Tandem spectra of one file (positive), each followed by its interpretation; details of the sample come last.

{"spectrumId": "S1", "precursorMz": 233.1494, "charge": "1+", "peaks": [[56.0499, 7, "C3H6N+"], [58.0656, 2], [70.0653, 2], [72.0811, 2], [74.0603, 100, "C3H8NO+"], [84.0444, 5, "C4H6NO+"], [84.0808, 6, "C5H10N+"], [84.9598, 4], [86.0964, 32, "C5H12N+"], [100.0758, 1], [101.0709, 6, "C4H9N2O+"], [120.0807, 2], [132.1018, 33, "C6H14NO2+"], [142.1226, 1], [169.1330, 3], [187.0866, 9], [187.1440, 27, "C9H19N2O2+ (loss of CH2O2)"], [210.9510, 2], [215.1395, 6, "C10H19N2O3+ (loss of H2O)"], [216.0326, 1], [216.1243, 1], [233.1501, 15, "C10H21N2O4+ (precursor)"]]}
Assignment: C10H21N2O4+; most likely C10H20N2O4 as [M+H]+. No structure assigned. Likely class: Carboxylic acids and derivatives. Confidence 0.98. Eluted at 0.5 min.
Candidates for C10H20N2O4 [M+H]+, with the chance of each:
- Threonylleucine, CC(C)CC(NC(=O)C(N)C(C)O)C(=O)O, p=30%
- Thr-Ile, CCC(C)C(NC(=O)C(N)C(C)O)C(=O)O, p=10%
- none of these, p=60%

{"spectrumId": "S2", "precursorMz": 329.1819, "charge": "1+", "peaks": [[70.0654, 7, "C4H8N+"], [72.0810, 37, "C4H10N+"], [84.0809, 2], [87.0555, 3], [97.0286, 1], [98.0237, 2], [115.0505, 2], [116.0705, 39, "C5H10NO2+"], [120.0809, 2], [124.0758, 1], [127.0865, 15, "C6H11N2O+"], [132.0806, 1], [141.1022, 22, "C7H13N2O+"], [166.0861, 4], [169.0971, 19, "C8H13N2O2+"], [186.1237, 100, "C8H16N3O2+"], [187.1270, 5], [214.1185, 22, "C9H16N3O3+"], [264.1231, 2], [292.1174, 5], [310.1275, 6], [311.1291, 1]]}
Assignment: [M+H]+ of C14H24N4O5; a weak lead is Asn-Val-Pro, CC(C)C(NC(=O)C(N)CC(N)=O)C(=O)N1CCCC1C(=O)O or something close to it. Likely class: Carboxylic acids and derivatives. Confidence 0.61. Eluted at 0.5 min.
Candidates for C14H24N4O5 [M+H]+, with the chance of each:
- Asn-Val-Pro, CC(C)C(NC(=O)C(N)CC(N)=O)C(=O)N1CCCC1C(=O)O, p=61%
- none of these, p=39%

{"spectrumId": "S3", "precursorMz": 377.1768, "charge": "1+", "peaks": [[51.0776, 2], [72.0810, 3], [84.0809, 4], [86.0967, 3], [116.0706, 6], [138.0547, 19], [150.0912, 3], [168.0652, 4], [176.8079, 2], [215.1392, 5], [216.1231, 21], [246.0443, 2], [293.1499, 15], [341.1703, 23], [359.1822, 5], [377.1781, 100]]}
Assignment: By mass alone: 150.0912 C9H12NO+, 138.0547 C7H8NO2+, 116.0706 C5H10NO2+, 86.0967 C5H12N+, 84.0809 C5H10N+, 72.0810 C4H10N+. Commonly read as 84.0809 (lysine or pipecolate immonium), though other structures fit. Eluted at 0.5 min.

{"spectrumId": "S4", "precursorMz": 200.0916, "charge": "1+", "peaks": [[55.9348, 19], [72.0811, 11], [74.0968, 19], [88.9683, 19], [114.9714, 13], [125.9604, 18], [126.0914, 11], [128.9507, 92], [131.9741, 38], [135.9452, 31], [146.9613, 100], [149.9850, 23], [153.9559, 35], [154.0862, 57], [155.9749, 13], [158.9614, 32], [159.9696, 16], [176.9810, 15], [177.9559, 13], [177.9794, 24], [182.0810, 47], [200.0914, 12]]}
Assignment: Best ion formula, uncertain: C9H14NO4+. This scan alone may not settle the call. Some main peaks are unassigned, so the spectrum may be mixed. Eluted at 0.5 min.

{"spectrumId": "S5", "precursorMz": 295.0850, "charge": "1+", "peaks": [[70.0656, 4], [72.0812, 4, "C4H10N+"], [81.0450, 11, "C4H5N2+"], [84.0809, 10, "C5H10N+"], [86.0596, 3], [86.0962, 3], [120.0804, 13, "C8H10N+"], [122.0712, 29, "C6H8N3+"], [123.0790, 100, "C6H9N3+•"], [126.0546, 3], [137.0945, 31, "C7H11N3+•"], [138.0548, 3], [147.1125, 4], [179.0942, 3], [295.0850, 92, "C12H15N4O3S+ (precursor)"]]}
Assignment: C12H15N4O3S+; most likely C12H14N4O3S as [M+H]+. No structure assigned. Confidence 0.72. Eluted at 0.5 min.
Candidates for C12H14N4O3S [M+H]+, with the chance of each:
- Cc1ncc(Cn2c(C)c(CC(=O)O)sc2=O)c(N)n1 (in silico), p=13%
- none of these, p=87%

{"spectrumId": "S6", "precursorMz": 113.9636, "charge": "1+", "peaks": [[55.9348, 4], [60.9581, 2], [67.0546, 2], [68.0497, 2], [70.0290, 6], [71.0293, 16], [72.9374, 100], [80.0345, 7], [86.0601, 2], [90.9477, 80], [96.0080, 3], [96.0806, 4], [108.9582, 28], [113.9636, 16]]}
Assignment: Probably not a sample metabolite as such: iron adduct ion, FeC2H4NO+. Confidence 0.97. Eluted at 0.5 min.

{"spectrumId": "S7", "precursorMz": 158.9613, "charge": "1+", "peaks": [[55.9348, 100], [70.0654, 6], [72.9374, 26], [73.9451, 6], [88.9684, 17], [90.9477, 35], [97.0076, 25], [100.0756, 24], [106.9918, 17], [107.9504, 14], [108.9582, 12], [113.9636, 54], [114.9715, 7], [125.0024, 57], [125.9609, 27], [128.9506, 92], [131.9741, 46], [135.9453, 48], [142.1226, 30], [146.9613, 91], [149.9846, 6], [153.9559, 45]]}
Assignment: Likely inorganic or metal-containing ion. Confidence 0.80. Eluted at 0.6 min.

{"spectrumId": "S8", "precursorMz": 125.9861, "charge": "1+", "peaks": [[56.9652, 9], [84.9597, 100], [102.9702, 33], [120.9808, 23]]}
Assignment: Probably not a sample metabolite as such: calcium adduct ion, CaC3H4NO2+. Confidence 0.65. Eluted at 0.6 min.

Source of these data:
Sample origin: Rattus norvegicus
Mass spectrometer: maXis
Method: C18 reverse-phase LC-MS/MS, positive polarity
Material: feces
Title: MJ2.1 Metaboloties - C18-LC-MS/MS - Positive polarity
